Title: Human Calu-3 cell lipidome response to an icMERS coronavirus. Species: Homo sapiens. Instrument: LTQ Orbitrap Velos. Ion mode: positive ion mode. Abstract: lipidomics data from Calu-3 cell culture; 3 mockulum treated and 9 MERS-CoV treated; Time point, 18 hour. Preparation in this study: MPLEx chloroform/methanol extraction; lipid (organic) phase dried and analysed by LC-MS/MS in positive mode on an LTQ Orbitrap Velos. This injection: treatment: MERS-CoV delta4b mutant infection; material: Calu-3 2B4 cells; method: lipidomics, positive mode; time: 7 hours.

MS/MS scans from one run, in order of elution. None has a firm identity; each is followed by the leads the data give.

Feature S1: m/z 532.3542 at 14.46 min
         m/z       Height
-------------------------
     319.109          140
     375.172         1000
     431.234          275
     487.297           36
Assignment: Tentative formulas, best first: C31H51NO4P+ 0.27. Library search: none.

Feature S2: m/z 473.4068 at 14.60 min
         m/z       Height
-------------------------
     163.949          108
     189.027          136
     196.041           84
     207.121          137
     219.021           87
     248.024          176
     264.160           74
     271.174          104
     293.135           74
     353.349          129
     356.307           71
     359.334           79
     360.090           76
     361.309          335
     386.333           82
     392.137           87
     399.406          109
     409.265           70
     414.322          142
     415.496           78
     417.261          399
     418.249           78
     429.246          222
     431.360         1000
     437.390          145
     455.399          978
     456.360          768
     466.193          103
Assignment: The ion is C28H54N2NaO2+. This ion alone may not settle the call.

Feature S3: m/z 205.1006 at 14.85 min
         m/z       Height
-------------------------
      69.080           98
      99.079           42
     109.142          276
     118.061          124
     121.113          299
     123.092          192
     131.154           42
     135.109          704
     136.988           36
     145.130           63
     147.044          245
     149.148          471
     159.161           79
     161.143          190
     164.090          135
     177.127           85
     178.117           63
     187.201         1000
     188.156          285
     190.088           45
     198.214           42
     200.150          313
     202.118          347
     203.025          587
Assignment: No formula scored well. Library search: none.

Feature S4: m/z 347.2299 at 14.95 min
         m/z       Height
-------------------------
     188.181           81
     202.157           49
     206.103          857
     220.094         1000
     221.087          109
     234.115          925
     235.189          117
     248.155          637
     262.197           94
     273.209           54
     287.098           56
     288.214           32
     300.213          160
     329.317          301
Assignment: Ion formula probably C18H32N2NaO3+. This ion alone may not settle the call.

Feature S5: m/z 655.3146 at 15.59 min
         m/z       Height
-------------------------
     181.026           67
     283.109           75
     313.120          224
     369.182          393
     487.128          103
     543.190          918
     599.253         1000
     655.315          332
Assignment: Losses from the precursor: C4H8 to 599.253. Tentative formulas, best first: C40H44N2NaO5+ 0.20. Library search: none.

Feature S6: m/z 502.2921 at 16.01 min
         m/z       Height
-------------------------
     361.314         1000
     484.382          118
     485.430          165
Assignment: Ion formula probably C25H45NO7P+. This scan alone may not settle the call.

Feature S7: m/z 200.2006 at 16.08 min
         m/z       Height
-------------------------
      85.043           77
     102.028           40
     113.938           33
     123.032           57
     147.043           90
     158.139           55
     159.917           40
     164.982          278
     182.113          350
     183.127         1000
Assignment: Ion formula probably C12H26NO+.

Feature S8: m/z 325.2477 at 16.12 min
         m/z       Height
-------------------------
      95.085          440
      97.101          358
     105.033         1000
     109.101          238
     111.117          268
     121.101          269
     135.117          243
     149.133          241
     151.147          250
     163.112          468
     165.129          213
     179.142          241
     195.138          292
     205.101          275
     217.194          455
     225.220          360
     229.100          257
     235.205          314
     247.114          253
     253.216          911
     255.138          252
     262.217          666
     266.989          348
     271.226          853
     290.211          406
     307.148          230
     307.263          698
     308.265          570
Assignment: Ion formula probably C18H33N2O3+. This scan alone may not settle the call. Confidence 0.79.
Fragment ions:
- 95.085: C7H11+
- 97.101: C7H13+
- 105.033: C7H5O+
- 109.101: C8H13+
- 111.117: C8H15+
- 121.101: C9H13+
- 135.117: C10H15+
- 149.133: C11H17+
- 151.147: C11H19+
- 163.112: C11H15O+
- 179.142: C12H19O+
- 195.138: C12H19O2+
- 217.194: C16H25+
- 225.220: C15H29O+
- 235.205: C16H27O+ (loss of C2H6N2O2)
- 253.216: C16H29O2+ (loss of C2H4N2O)
- 262.217: C17H28NO+ (loss of CH5NO2)
- 271.226: C16H31O3+ (loss of C2H2N2)
- 290.211: C18H28NO2+ (loss of H2O + NH3)

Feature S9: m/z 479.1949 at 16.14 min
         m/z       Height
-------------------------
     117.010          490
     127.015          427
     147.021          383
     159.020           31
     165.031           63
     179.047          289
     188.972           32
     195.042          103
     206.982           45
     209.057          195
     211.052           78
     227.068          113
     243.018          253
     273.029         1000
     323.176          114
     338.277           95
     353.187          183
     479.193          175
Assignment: Likely formula C21H36O8P2 ([M+H]+, ion C21H37O8P2+). Confidence 0.81.
Ranked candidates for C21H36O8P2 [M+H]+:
- COP(=O)(OC)OCC1(CO)COP(Oc2ccc(C(C)(C)C)cc2C(C)(C)C)OC1 (in silico), p=0.13
- other, p=0.87
Fragment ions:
- 127.015: C2H8O4P+
- 147.021: C5H8O3P+
- 165.031: C5H10O4P+
- 179.047: C6H12O4P+
- 195.042: C6H12O5P+
- 206.982: C2H9O7P2+
- 209.057: C7H14O5P+
- 211.052: C10H12O3P+
- 243.018: C6H13O6P2+
- 273.029: C7H15O7P2+
- 323.176: C18H28O3P+
- 353.187: C19H30O4P+
- 479.193: C21H37O8P2+ precursor

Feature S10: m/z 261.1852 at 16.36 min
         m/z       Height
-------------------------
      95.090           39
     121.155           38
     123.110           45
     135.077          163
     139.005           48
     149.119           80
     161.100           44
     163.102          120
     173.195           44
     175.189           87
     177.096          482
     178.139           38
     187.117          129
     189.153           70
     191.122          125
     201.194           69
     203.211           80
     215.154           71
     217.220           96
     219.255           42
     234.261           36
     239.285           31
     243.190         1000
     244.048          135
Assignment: Ion formula probably C17H25O2+. This scan alone may not settle the call.

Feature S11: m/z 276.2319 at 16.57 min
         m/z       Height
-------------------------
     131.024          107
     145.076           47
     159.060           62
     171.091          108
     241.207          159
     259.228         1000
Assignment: The ion is C18H30NO+. This scan alone may not settle the call.

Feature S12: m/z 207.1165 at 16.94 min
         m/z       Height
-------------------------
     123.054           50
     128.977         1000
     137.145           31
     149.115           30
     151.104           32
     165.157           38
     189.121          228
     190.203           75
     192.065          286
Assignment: The ion is C16H15+. This scan alone may not settle the call. Much of the strong signal is not assigned to this ion.

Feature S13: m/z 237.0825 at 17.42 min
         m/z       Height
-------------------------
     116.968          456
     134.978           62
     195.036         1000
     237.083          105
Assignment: Reads as calcium adduct ion (CaC8H21O3S+). Confidence 0.93.

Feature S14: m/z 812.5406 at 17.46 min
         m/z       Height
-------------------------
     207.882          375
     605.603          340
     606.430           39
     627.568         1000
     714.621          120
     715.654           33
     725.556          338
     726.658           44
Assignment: Ion formula probably C44H79NO10P+. This scan alone may not settle the call.

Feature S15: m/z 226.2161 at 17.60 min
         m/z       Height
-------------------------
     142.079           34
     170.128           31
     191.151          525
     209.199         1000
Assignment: The ion is C14H28NO+. This scan alone may not settle the call. Much of the strong signal is not assigned to this ion.
